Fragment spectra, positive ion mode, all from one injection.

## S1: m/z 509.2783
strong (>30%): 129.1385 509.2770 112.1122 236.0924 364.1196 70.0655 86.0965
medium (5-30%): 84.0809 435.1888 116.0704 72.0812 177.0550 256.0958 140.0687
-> Tentative composition C28H37N4O5+. A better scan would help confirm this. Estimated probability 0.68. Observed at 70 s.
Annotated peaks: 509.2770 C28H37N4O5+ (precursor) | 364.1196 C21H18NO5+ | 236.0924 C12H14NO4+ | 177.0550 C10H9O3+ | 129.1385 C7H17N2+ | 116.0704 C5H10NO2+ | 112.1122 C7H14N+ | 86.0965 C5H12N+ | 84.0809 C5H10N+ | 72.0812 C4H10N+ | 70.0655 C4H8N+

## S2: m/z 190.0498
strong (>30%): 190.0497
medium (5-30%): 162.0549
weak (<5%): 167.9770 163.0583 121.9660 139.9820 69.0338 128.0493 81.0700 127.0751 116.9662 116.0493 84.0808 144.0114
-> [M+H]+ of C10H7NO3; best candidate, uncertain: Kynurenic acid, O=C(O)c1cc(=O)c2ccccc2[nH]1. Class: Quinolines and derivatives. Estimated probability 0.60. Observed at 74 s.
Annotated peaks: 190.0497 C10H8NO3+ (precursor) | 162.0549 C9H8NO2+ (CO lost) | 128.0493 C9H6N+ (CH2O3 lost) | 116.0493 C8H6N+ (C2H2O3 lost) | 69.0338 C4H5O+
Structure candidates for C10H7NO3 [M+H]+, most likely first: Kynurenic acid, O=C(O)c1cc(=O)c2ccccc2[nH]1 (0.60) | none of these (0.40)

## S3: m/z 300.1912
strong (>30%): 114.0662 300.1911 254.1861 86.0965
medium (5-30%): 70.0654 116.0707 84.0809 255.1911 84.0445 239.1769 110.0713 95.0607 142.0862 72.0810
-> Tentative composition C14H26N3O4+. A better scan would help confirm this. Estimated probability 0.51. Observed at 62 s.
Annotated peaks: 300.1911 C14H26N3O4+ (precursor) | 254.1861 C13H24N3O2+ (CH2O2 lost) | 142.0862 C7H12NO2+ | 114.0662 C4H8N3O+ | 110.0713 C5H8N3+ | 95.0607 C5H7N2+ | 86.0965 C5H12N+ | 84.0809 C5H10N+ | 84.0445 C4H6NO+ | 72.0810 C4H10N+ | 70.0654 C4H8N+

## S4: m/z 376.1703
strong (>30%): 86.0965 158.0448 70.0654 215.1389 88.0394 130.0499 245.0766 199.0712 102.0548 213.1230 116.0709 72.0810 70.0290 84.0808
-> Ion C15H26N3O8+, likely [M+H]+ of C15H25N3O8; structure open. A better scan would help confirm this. Estimated probability 0.84. Observed at 74 s.
Annotated peaks: 245.0766 C9H13N2O6+ | 215.1389 C10H19N2O3+ | 213.1230 C10H17N2O3+ | 199.0712 C8H11N2O4+ | 158.0448 C6H8NO4+ | 130.0499 C5H8NO3+ | 116.0709 C5H10NO2+ | 102.0548 C4H8NO2+ | 88.0394 C3H6NO2+ | 86.0965 C5H12N+ | 84.0808 C5H10N+ | 72.0810 C4H10N+ | 70.0654 C4H8N+ | 70.0290 C3H4NO+

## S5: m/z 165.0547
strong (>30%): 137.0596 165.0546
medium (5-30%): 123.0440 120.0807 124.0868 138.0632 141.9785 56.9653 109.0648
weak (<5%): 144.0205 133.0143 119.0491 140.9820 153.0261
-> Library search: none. Formula candidates: C9H9O3+, score 0.94. If C9H9O3+: main product ions: 137.0596 C8H9O2+, 123.0440 C7H7O2+, 119.0491 C8H7O+, 109.0648 C7H9O+. Neutral losses: CO to 137.0596, C2H2O to 123.0440. Observed at 69 s.

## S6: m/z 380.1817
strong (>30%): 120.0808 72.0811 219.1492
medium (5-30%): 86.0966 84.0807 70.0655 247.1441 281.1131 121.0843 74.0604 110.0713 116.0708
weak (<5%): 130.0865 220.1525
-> Tentatively Val-Phe-Asp, CC(C)C(N)C(=O)NC(Cc1ccccc1)C(=O)NC(CC(=O)O)C(=O)O or a related isomer (C18H25N3O6, [M+H]+). Class: Polypeptides. Estimated probability 0.63. Observed at 75 s.
Annotated peaks: 281.1131 C13H17N2O5+ (C5H9NO lost) | 247.1441 C14H19N2O2+ | 219.1492 C13H19N2O+ | 120.0808 C8H10N+ | 116.0708 C5H10NO2+ | 110.0713 C5H8N3+ | 86.0966 C5H12N+ | 84.0807 C5H10N+ | 74.0604 C3H8NO+ | 72.0811 C4H10N+ | 70.0655 C4H8N+
Structure candidates for C18H25N3O6 [M+H]+, most likely first: Val-Phe-Asp, CC(C)C(N)C(=O)NC(Cc1ccccc1)C(=O)NC(CC(=O)O)C(=O)O (0.63) | none of these (0.37)

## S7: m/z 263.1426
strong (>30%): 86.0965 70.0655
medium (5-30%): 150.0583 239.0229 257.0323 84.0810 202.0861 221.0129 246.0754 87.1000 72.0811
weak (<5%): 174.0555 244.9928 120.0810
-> [M+H]+ of C11H22N2O3S; probably Leu-met, CSCCC(NC(=O)C(N)CC(C)C)C(=O)O or a near isomer. Class: Carboxylic acids and derivatives. Estimated probability 0.71. Observed at 72 s.
Annotated peaks: 150.0583 C5H12NO2S+ | 86.0965 C5H12N+ | 84.0810 C5H10N+ | 72.0811 C4H10N+ | 70.0655 C4H8N+
Structure candidates for C11H22N2O3S [M+H]+, most likely first: Leu-met, CSCCC(NC(=O)C(N)CC(C)C)C(=O)O (0.18) | H-Ile-Met-OH, CCC(C)C(N)C(=O)NC(CCSC)C(=O)O (0.10) | none of these (0.72)

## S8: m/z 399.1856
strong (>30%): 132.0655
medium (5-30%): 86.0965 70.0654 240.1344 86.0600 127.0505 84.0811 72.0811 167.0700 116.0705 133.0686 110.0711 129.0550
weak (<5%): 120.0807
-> Tentative composition C17H27N4O7+. Estimated probability 0.66. Observed at 72 s.
Annotated peaks: 240.1344 C11H18N3O3+ | 167.0700 C9H11O3+ | 132.0655 C5H10NO3+ | 129.0550 C6H9O3+ | 127.0505 C5H7N2O2+ | 116.0705 C5H10NO2+ | 110.0711 C5H8N3+ | 86.0965 C5H12N+ | 86.0600 C4H8NO+ | 84.0811 C5H10N+ | 72.0811 C4H10N+ | 70.0654 C4H8N+

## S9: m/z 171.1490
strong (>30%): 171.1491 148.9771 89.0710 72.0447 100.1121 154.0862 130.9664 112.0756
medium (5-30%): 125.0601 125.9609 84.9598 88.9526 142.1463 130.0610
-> Ion C9H19N2O+, likely [M+H]+ of C9H18N2O; structure open. Observed at 61 s.

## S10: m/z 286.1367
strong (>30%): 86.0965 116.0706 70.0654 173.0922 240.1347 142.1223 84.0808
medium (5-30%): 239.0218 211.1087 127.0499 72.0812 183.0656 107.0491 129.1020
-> [M+H]+ of C16H19N3S; best candidate, uncertain: CC(CN1c2ccccc2Sc2cccnc21)N(C)C. Much of the strong signal is not assigned to this ion. Observed at 71 s.

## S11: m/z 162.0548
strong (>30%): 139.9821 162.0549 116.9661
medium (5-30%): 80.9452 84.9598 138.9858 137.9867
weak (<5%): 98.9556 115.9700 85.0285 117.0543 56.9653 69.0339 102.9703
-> Reads as magnesium adduct ion (MgC3H12N3OS+). Estimated probability 0.56. Observed at 70 s.

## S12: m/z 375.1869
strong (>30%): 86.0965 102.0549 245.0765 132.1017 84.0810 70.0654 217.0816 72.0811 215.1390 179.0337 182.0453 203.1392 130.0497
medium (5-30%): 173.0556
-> Ion C15H27N4O7+, likely [M+H]+ of C15H26N4O7; structure open. Estimated probability 0.89. Observed at 63 s.
Annotated peaks: 245.0765 C9H13N2O6+ | 217.0816 C8H13N2O5+ | 215.1390 C10H19N2O3+ | 203.1392 C9H19N2O3+ | 182.0453 C8H8NO4+ | 179.0337 C9H7O4+ | 173.0556 C6H9N2O4+ | 132.1017 C6H14NO2+ | 130.0497 C5H8NO3+ | 102.0549 C4H8NO2+ | 86.0965 C5H12N+ | 84.0810 C5H10N+ | 72.0811 C4H10N+ | 70.0654 C4H8N+

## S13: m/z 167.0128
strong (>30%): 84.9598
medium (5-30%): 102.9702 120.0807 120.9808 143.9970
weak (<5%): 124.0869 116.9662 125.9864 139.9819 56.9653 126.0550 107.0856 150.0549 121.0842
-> Reads as calcium adduct ion (CaC5H7N2O2+). Estimated probability 0.86. Observed at 63 s.

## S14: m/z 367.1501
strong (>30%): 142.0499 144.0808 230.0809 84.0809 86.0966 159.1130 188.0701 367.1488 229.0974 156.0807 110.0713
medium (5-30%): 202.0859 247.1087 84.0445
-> Ion C17H23N2O7+, likely [M+H]+ of C17H22N2O7; structure open. Estimated probability 0.72. Observed at 64 s.
Annotated peaks: 367.1488 C17H23N2O7+ (precursor) | 247.1087 C13H15N2O3+ | 230.0809 C13H12NO3+ | 229.0974 C13H13N2O2+ | 202.0859 C12H12NO2+ | 188.0701 C11H10NO2+ | 159.1130 C7H15N2O2+ | 156.0807 C11H10N+ | 144.0808 C10H10N+ | 142.0499 C6H8NO3+ | 86.0966 C5H12N+ | 84.0809 C5H10N+ | 84.0445 C4H6NO+

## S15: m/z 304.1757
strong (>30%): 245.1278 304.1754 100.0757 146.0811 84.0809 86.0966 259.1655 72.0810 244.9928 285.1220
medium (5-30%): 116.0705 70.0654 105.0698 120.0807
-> Ion C15H22N5O2+, likely [M+H]+ of C15H21N5O2; structure open. Estimated probability 0.77. Observed at 71 s.
Annotated peaks: 304.1754 C15H22N5O2+ (precursor) | 245.1278 C14H17N2O2+ (CH5N3 lost) | 120.0807 C8H10N+ | 116.0705 C5H10NO2+ | 105.0698 C8H9+ | 100.0757 C5H10NO+ | 86.0966 C5H12N+ | 84.0809 C5H10N+ | 72.0810 C4H10N+ | 70.0654 C4H8N+

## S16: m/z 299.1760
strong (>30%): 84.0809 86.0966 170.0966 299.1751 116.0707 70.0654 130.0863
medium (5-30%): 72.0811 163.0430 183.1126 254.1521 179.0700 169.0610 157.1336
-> Tentative composition C18H23N2O2+. Estimated probability 0.73. Observed at 74 s.
Annotated peaks: 299.1751 C18H23N2O2+ (precursor) | 183.1126 C9H15N2O2+ | 170.0966 C12H12N+ | 157.1336 C8H17N2O+ | 130.0863 C6H12NO2+ | 116.0707 C5H10NO2+ | 86.0966 C5H12N+ | 84.0809 C5H10N+ | 72.0811 C4H10N+ | 70.0654 C4H8N+

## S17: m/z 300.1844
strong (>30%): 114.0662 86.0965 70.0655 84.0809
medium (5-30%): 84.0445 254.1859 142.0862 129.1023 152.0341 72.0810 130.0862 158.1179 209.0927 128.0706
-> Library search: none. No formula scored well. Low-mass fragments fit 86.0965 C5H12N+, 84.0809 C5H10N+, 84.0445 C4H6NO+, 72.0810 C4H10N+, 70.0655 C4H8N+. Observed at 67 s.

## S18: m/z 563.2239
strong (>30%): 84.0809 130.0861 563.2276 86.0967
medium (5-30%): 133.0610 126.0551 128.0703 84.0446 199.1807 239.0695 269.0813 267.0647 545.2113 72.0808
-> Tentative composition C27H35N2O11+. A better scan would help confirm this. Estimated probability 0.70. Observed at 64 s.
Annotated peaks: 563.2276 C27H35N2O11+ (precursor) | 545.2113 C27H33N2O10+ (H2O lost) | 269.0813 C16H13O4+ | 267.0647 C16H11O4+ | 239.0695 C15H11O3+ | 199.1807 C11H23N2O+ | 133.0610 C4H9N2O3+ | 130.0861 C6H12NO2+ | 128.0703 C6H10NO2+ | 126.0551 C6H8NO2+ | 86.0967 C5H12N+ | 84.0809 C5H10N+ | 84.0446 C4H6NO+ | 72.0808 C4H10N+

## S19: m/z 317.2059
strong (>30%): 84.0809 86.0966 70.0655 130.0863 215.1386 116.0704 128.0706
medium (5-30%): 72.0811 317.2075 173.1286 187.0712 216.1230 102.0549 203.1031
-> Ion C15H29N2O5+, likely [M+H]+ of C15H28N2O5; structure open. A better scan would help confirm this. Estimated probability 0.76. Observed at 74 s.
Annotated peaks: 317.2075 C15H29N2O5+ (precursor) | 216.1230 C10H18NO4+ | 215.1386 C10H19N2O3+ | 203.1031 C8H15N2O4+ | 187.0712 C7H11N2O4+ | 173.1286 C8H17N2O2+ | 130.0863 C6H12NO2+ | 128.0706 C6H10NO2+ | 116.0704 C5H10NO2+ | 102.0549 C4H8NO2+ | 86.0966 C5H12N+ | 84.0809 C5H10N+ | 72.0811 C4H10N+ | 70.0655 C4H8N+

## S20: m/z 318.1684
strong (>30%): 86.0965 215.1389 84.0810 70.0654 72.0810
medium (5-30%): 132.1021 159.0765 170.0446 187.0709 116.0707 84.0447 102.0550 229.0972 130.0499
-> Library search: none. No formula scored well. Low-mass fragments fit 132.1021 C6H14NO2+, 130.0499 C5H8NO3+, 116.0707 C5H10NO2+, 102.0550 C4H8NO2+, 86.0965 C5H12N+, 84.0810 C5H10N+, 84.0447 C4H6NO+, 72.0810 C4H10N+, 70.0654 C4H8N+. Observed at 65 s.

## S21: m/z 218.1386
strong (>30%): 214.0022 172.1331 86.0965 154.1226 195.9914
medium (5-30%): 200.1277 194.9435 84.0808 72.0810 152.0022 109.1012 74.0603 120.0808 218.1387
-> Composition C10H20NO4+; not identified further. Class: Carboxylic acids and derivatives. Estimated probability 1.00. Observed at 69 s.
Annotated peaks: 218.1387 C10H20NO4+ (precursor) | 200.1277 C10H18NO3+ (H2O lost) | 172.1331 C9H18NO2+ (CH2O2 lost) | 154.1226 C9H16NO+ (CH2O2 + H2O lost) | 120.0808 C8H10N+ (C2H10O4 lost) | 109.1012 C8H13+ | 86.0965 C5H12N+ | 84.0808 C5H10N+ | 74.0603 C3H8NO+ | 72.0810 C4H10N+

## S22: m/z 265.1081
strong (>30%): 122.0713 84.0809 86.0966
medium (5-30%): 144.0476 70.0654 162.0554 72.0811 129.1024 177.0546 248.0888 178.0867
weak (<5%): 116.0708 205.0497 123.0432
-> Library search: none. Formula candidates: C15H13N4O+, score 0.68. Top candidate: [M+H]+ of C15H12N4O. Low-mass fragments fit 129.1024 C6H13N2O+, 86.0966 C5H12N+, 84.0809 C5H10N+, 72.0811 C4H10N+, 70.0654 C4H8N+. Observed at 66 s.

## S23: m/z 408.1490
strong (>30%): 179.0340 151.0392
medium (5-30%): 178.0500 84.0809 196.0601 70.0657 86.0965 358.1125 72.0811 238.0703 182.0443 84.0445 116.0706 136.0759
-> Ion C16H26NO11+, likely [M+H]+ of C16H25NO11; structure open. Class: Organooxygen compounds. Estimated probability 0.87. Observed at 62 s.
Annotated peaks: 358.1125 C15H20NO9+ (CH6O2 lost) | 196.0601 C9H10NO4+ | 182.0443 C8H8NO4+ | 179.0340 C9H7O4+ | 178.0500 C9H8NO3+ | 151.0392 C8H7O3+ | 136.0759 C8H10NO+ | 116.0706 C5H10NO2+ | 86.0965 C5H12N+ | 84.0809 C5H10N+ | 84.0445 C4H6NO+ | 72.0811 C4H10N+ | 70.0657 C4H8N+
Structure candidates for C16H25NO11 [M+H]+, most likely first: COC1(C(=O)O)CC(O)C(NC(C)=O)C(C(OC(C)=O)C(O)COC(C)=O)O1 (in silico) (0.08) | COC1(C(=O)O)CC(OC(C)=O)C(NC(C)=O)C(C(O)C(O)COC(C)=O)O1 (0.04) | none of these (0.88)

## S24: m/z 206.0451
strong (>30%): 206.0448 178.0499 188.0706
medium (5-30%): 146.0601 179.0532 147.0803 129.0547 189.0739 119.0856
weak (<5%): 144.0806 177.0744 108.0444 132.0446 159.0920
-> Likely xanthurenic acid, O=C(O)c1cc(O)c2cccc(O)c2n1 (C10H7NO4, [M+H]+). Class: Quinolines and derivatives. Estimated probability 0.73. Observed at 64 s.
Annotated peaks: 206.0448 C10H8NO4+ (precursor) | 178.0499 C9H8NO3+ (CO lost)
Structure candidates for C10H7NO4 [M+H]+, most likely first: xanthurenic acid, O=C(O)c1cc(O)c2cccc(O)c2n1 (0.73) | none of these (0.27)

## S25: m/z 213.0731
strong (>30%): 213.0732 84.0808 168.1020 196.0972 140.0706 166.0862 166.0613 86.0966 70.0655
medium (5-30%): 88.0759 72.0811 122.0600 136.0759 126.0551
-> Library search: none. No formula scored well. Low-mass fragments fit 136.0759 C8H10NO+, 70.0655 C4H8N+. Observed at 72 s.

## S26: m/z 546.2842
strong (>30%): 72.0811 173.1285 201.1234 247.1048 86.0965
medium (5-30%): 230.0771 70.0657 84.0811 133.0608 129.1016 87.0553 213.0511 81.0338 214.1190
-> Ion C22H40N7O9+, likely [M+H]+ of C22H39N7O9; structure open. A better scan would help confirm this. Estimated probability 0.71. Observed at 62 s.
Annotated peaks: 247.1048 C8H15N4O5+ | 230.0771 C8H12N3O5+ | 214.1190 C9H16N3O3+ | 201.1234 C9H17N2O3+ | 173.1285 C8H17N2O2+ | 133.0608 C4H9N2O3+ | 129.1016 C6H13N2O+ | 87.0553 C3H7N2O+ | 86.0965 C5H12N+ | 84.0811 C5H10N+ | 81.0338 C5H5O+ | 72.0811 C4H10N+ | 70.0657 C4H8N+

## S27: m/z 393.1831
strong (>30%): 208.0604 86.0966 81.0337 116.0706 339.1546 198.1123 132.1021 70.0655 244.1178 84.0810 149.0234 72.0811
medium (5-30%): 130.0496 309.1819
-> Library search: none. No formula scored well. Low-mass fragments fit 132.1021 C6H14NO2+, 130.0496 C5H8NO3+, 116.0706 C5H10NO2+, 86.0966 C5H12N+, 84.0810 C5H10N+, 81.0337 C5H5O+, 72.0811 C4H10N+, 70.0655 C4H8N+. Observed at 63 s.

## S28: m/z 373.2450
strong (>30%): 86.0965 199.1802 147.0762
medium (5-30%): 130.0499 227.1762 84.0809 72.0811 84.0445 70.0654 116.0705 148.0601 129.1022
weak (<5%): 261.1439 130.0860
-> Tentatively Ile-Ile-Gln, CCC(C)C(N)C(=O)NC(C(=O)NC(CCC(N)=O)C(=O)O)C(C)CC or a related isomer (C17H32N4O5, [M+H]+). Estimated probability 0.52. Observed at 72 s.
Annotated peaks: 261.1439 C11H21N2O5+ | 227.1762 C12H23N2O2+ | 199.1802 C11H23N2O+ | 148.0601 C5H10NO4+ | 147.0762 C5H11N2O3+ | 130.0499 C5H8NO3+ | 129.1022 C6H13N2O+ | 116.0705 C5H10NO2+ | 86.0965 C5H12N+ | 84.0809 C5H10N+ | 84.0445 C4H6NO+ | 72.0811 C4H10N+ | 70.0654 C4H8N+
Structure candidates for C17H32N4O5 [M+H]+, most likely first: Ile-Ile-Gln, CCC(C)C(N)C(=O)NC(C(=O)NC(CCC(N)=O)C(=O)O)C(C)CC (0.12) | Ile-Leu-Gln, CCC(C)C(N)C(=O)NC(CC(C)C)C(=O)NC(CCC(N)=O)C(=O)O (0.04) | Leu-Leu-Gln, CC(C)CC(N)C(=O)NC(CC(C)C)C(=O)NC(CCC(N)=O)C(=O)O (0.03) | none of these (0.81)

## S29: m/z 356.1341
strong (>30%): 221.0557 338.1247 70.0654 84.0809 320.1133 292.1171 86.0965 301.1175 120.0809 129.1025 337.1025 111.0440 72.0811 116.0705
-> Ion C16H22NO8+, likely [M+H]+ of C16H21NO8; structure open. A better scan would help confirm this. Estimated probability 0.84. Observed at 63 s.
Annotated peaks: 338.1247 C16H20NO7+ (H2O lost) | 320.1133 C16H18NO6+ (2 H2O lost) | 292.1171 C15H18NO5+ (CH2O2 + H2O lost) | 120.0809 C8H10N+ | 116.0705 C5H10NO2+ | 111.0440 C6H7O2+ | 86.0965 C5H12N+ | 84.0809 C5H10N+ | 72.0811 C4H10N+ | 70.0654 C4H8N+

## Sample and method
Organism: Mus musculus
Instrument: Q Exactive
Preparation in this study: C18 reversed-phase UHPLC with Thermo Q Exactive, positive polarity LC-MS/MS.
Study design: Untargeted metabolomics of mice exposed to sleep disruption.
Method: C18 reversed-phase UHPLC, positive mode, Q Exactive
Strain: C57BL/6N
Treatment: sleep disruption (group not specified)
Study: ONR MouseStudy
